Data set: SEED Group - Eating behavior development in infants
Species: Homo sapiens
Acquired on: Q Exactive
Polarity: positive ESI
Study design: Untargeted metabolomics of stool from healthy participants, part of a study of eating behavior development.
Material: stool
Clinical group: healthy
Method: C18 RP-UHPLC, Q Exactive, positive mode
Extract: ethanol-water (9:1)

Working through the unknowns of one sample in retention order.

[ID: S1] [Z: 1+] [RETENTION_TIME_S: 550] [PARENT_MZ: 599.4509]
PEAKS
59.0496 | 3.2 C3H7O+
90.9767 | 0.6
117.0908 | 0.5 C6H13O2+
226.9531 | 0.5
283.2635 | 0.5 C18H35O2+
287.1443 | 1.0
599.4484 | 100.0 C32H64NaO8+ (precursor)
-> Best ion formula, uncertain: C32H64NaO8+. This scan alone may not settle the call. Estimated probability 0.60.

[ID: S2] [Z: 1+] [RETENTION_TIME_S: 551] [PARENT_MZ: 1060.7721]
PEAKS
89.0597 | 4.1 C4H9O2+
199.1692 | 18.2 C12H23O2+
227.2007 | 100.0 C14H27O2+
228.2040 | 4.7
255.2317 | 17.7 C16H31O2+
-> C54H110NO18+; most likely C54H106O18 as [M+NH4]+. No structure assigned. Estimated probability 0.75.
Candidates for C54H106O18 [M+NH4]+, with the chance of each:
  0.12 CCCCCCCCCCCC(=O)OCCOCCOCCOCCOCCOCCOCCOCCOCCOCCOCCOCCOCCOCCOCCOC(=O)CCCCCCCCCCC (in silico)
  0.05 CCCCCCCCCCCCCC(=O)OCCOCCOCCOCCOCCOCCOCCOCCOCCOCCOCCOCCOCCOCCOCCOC(=O)CCCCCCCCC (in silico)
  0.83 none of these

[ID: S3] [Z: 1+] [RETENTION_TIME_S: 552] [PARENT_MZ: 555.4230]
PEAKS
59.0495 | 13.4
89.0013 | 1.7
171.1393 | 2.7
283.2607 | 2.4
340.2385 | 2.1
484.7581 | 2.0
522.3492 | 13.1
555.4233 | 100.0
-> Best ion formula, uncertain: C30H60NaO7+. Another ion of the same compound would help confirm this.

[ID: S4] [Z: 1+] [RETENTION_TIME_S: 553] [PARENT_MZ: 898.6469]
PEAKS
59.0496 | 10.0 C3H7O+
95.0856 | 4.1 C7H11+
199.1693 | 12.7 C12H23O2+
227.2008 | 100.0 C14H27O2+
255.2319 | 9.1 C16H31O2+
285.2052 | 5.5 C16H29O4+
-> Best ion formula, uncertain: C46H92NO15+. Estimated probability 0.68.

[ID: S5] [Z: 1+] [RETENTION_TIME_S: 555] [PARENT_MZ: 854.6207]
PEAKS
59.0496 | 11.9 C3H7O+
171.1379 | 4.3 C10H19O2+
199.1692 | 14.1 C12H23O2+
227.2008 | 100.0 C14H27O2+
228.2046 | 5.2
255.2312 | 9.0 C16H31O2+
285.2055 | 11.5 C16H29O4+
-> Best ion formula, uncertain: C44H88NO14+. Estimated probability 0.68.

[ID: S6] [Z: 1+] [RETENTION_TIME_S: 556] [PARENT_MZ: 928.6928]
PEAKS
199.1692 | 16.5 C12H23O2+
227.2007 | 100.0 C14H27O2+
228.2039 | 4.6
255.2317 | 14.8 C16H31O2+
-> [M+NH4]+ of C48H94O15; a weak lead is CCCCCCCCCCCC(=O)OCCOCCOCCOCCOCCOCCOCCOCCOCCOCCOCCOCCOC(=O)CCCCCCCCCCC or something close to it. Likely class: Glycerolipids. Estimated probability 0.54.
Candidates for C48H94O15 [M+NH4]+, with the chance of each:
  0.54 CCCCCCCCCCCC(=O)OCCOCCOCCOCCOCCOCCOCCOCCOCCOCCOCCOCCOC(=O)CCCCCCCCCCC
  0.05 CCCCCCCCCCCCCC(=O)OCCOCCOCCOCCOCCOCCOCCOCCOCCOCCOCCOCCOC(=O)CCCCCCCCC (in silico)
  0.41 none of these

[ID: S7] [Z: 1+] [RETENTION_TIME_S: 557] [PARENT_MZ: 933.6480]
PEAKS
57.0340 | 7.3 C3H5O+
57.0703 | 6.5 C4H9+
59.0496 | 100.0 C3H7O+
67.0544 | 11.9 C5H7+
71.0859 | 6.4 C5H11+
81.0700 | 6.7 C6H9+
87.0441 | 8.5 C4H7O2+
89.0596 | 14.8 C4H9O2+
95.0853 | 7.4 C7H11+
115.1115 | 9.4 C7H15O+
117.0698 | 8.1 C9H9+
117.0910 | 12.3 C6H13O2+
121.1008 | 7.5 C9H13+
227.2008 | 9.6 C14H27O2+
228.2035 | 14.9
229.2073 | 10.4
408.0419 | 6.9
720.8193 | 6.8
933.6461 | 84.7 C48H94NaO15+ (precursor)
-> [M+Na]+ of C48H94O15; a weak lead is CCCCCCCCCCCC(=O)OCCOCCOCCOCCOCCOCCOCCOCCOCCOCCOCCOCCOC(=O)CCCCCCCCCCC or something close to it. This scan alone may not settle the call. Estimated probability 0.61.
Candidates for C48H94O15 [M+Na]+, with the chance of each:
  0.61 CCCCCCCCCCCC(=O)OCCOCCOCCOCCOCCOCCOCCOCCOCCOCCOCCOCCOC(=O)CCCCCCCCCCC
  0.39 none of these

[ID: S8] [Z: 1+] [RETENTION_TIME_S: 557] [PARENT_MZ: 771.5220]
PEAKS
59.0496 | 17.2 C3H7O+
64.8823 | 2.5
81.0701 | 6.5 C6H9+
89.0594 | 11.6 C4H9O2+
118.9897 | 3.3
227.1996 | 7.4 C14H27O2+
275.1117 | 4.0 C12H19O7+
319.1373 | 6.8
363.1634 | 11.1
413.2548 | 5.8 C22H37O7+
457.2799 | 5.5 C24H41O8+
459.2447 | 4.7 C19H39O12+
487.3247 | 4.4
545.3309 | 46.6
572.3337 | 3.5
622.3943 | 3.7
771.5231 | 100.0 C40H76NaO12+ (precursor)
-> Best ion formula, uncertain: C40H76NaO12+. Estimated probability 0.68.
